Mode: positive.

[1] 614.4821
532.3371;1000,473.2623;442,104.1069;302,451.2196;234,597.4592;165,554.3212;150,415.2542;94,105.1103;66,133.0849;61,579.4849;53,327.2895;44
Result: Ion formula C31H68NO10+; adduct and structure open. Observed at 2.0 min.

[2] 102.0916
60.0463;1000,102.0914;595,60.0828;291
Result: Best ion formula, uncertain: C5H12NO+. Observed at 2.0 min.

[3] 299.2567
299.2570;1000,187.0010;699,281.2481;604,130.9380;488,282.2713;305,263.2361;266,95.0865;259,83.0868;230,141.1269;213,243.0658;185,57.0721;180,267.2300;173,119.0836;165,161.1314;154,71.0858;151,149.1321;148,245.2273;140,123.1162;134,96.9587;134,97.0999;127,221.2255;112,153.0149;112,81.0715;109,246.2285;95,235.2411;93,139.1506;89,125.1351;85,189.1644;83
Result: Neutral losses: CH4O to 267.2300, 2 H2O to 263.2361, CH2O2 + H2O to 235.2411. By mass alone: 123.1162 C9H15+, 71.0858 C5H11+. No formula scored well. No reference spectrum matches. Observed at 1.9 min.

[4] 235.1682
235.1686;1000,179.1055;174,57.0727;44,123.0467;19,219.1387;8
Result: Tentatively 3,5-Ditert-butyl-4-hydroxybenzaldehyde, CC(C)(C)c1cc(C=O)cc(C(C)(C)C)c1O or a related isomer (C15H22O2, [M+H]+). Confidence 0.58. Observed at 2.2 min.
Chance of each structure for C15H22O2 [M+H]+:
3,5-Ditert-butyl-4-hydroxybenzaldehyde, CC(C)(C)c1cc(C=O)cc(C(C)(C)C)c1O (44%)
3,5-Di-tert-butylsalicylaldehyde, CC(C)(C)c1cc(C=O)c(O)c(C(C)(C)C)c1 (6%)
none of these (50%)
Fragment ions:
m/z 179.1055 C11H15O2+ (loss of C4H8)
m/z 219.1387 C14H19O2+ (loss of CH4)
m/z 235.1686 precursor

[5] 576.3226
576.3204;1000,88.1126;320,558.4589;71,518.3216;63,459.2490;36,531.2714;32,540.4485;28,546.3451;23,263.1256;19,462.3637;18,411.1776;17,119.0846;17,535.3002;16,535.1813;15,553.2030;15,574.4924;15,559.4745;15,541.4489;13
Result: By mass alone: 119.0846 C9H11+, 88.1126 C5H14N+. No formula scored well. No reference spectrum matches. Observed at 2.1 min.

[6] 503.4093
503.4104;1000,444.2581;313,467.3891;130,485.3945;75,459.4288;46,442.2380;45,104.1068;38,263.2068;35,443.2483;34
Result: Neutral losses: 2 H2O to 467.3891. By mass alone: 104.1068 C5H14NO+. No formula scored well. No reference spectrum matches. Observed at 2.0 min.

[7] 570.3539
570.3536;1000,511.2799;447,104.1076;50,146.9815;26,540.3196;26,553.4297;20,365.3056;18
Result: Tentatively the lipid LPC 20:2 (C28H54NO7P, [M+Na]+). Confidence 0.51. Observed at 2.0 min.
Fragment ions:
m/z 104.1076 C5H14NO+
m/z 146.9815 C2H5NaO4P+
m/z 365.3056 C23H41O3+
m/z 511.2799 C25H45NaO7P+ (loss of C3H9N)
m/z 570.3536 precursor

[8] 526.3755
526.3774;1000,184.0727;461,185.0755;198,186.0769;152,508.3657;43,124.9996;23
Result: Best ion formula, uncertain: C26H55NO7P+. The selected precursor is its M+2 isotope peak. Confidence 0.67. Observed at 2.3 min.

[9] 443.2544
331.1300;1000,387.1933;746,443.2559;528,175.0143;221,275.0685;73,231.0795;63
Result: Formula candidates: C23H40O6P+ 0.36. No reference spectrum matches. Observed at 2.0 min.

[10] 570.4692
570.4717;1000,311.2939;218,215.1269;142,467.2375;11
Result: Formula candidates: C33H64NO6+ 0.19. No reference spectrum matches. Observed at 2.4 min.

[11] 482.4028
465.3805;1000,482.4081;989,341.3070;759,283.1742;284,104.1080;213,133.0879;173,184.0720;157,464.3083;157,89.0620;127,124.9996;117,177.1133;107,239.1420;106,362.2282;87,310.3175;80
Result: Likely formula C25H52O7 ([M+NH4]+, ion C25H56NO7+). Observed at 2.2 min.

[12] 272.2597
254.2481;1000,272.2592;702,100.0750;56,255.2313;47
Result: Best ion formula, uncertain: C16H34NO2+. Confidence 0.80. Observed at 1.9 min.
Fragment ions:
m/z 100.0750 C5H10NO+
m/z 254.2481 C16H32NO+ (loss of H2O)
m/z 255.2313 C16H31O2+ (loss of NH3)
m/z 272.2592 precursor

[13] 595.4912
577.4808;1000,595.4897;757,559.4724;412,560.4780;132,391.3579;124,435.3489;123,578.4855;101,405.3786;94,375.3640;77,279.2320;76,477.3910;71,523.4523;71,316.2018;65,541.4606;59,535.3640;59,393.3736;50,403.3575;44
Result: Likely formula C36H66O6 ([M+H]+, ion C36H67O6+). Confidence 0.85. Observed at 2.4 min.
Fragment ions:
m/z 279.2320 C18H31O2+
m/z 391.3579 C26H47O2+
m/z 393.3736 C26H49O2+
m/z 403.3575 C27H47O2+
m/z 477.3910 C30H53O4+
m/z 523.4523 C36H59O2+ (loss of H8O4)
m/z 541.4606 C36H61O3+ (loss of 3 H2O)
m/z 559.4724 C36H63O4+ (loss of 2 H2O)
m/z 577.4808 C36H65O5+ (loss of H2O)
m/z 595.4897 precursor

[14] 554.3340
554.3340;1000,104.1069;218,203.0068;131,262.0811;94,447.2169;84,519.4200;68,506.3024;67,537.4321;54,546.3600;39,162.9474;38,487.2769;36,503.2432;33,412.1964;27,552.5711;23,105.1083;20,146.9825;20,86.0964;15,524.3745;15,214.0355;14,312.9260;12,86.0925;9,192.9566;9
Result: By mass alone: 104.1069 C5H14NO+, 86.0964 C5H12N+. Often a marker: 104.1069 (choline); isomers are possible. No formula scored well. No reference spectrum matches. Observed at 2.4 min.

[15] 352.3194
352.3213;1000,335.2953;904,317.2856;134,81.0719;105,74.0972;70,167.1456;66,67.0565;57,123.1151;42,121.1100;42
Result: Ion formula C22H42NO2+; adduct and structure open. A better scan would help confirm this. Confidence 0.93. Observed at 2.0 min.
Fragment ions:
m/z 74.0972 C4H12N+
m/z 335.2953 C22H39O2+ (loss of NH3)
m/z 352.3213 precursor

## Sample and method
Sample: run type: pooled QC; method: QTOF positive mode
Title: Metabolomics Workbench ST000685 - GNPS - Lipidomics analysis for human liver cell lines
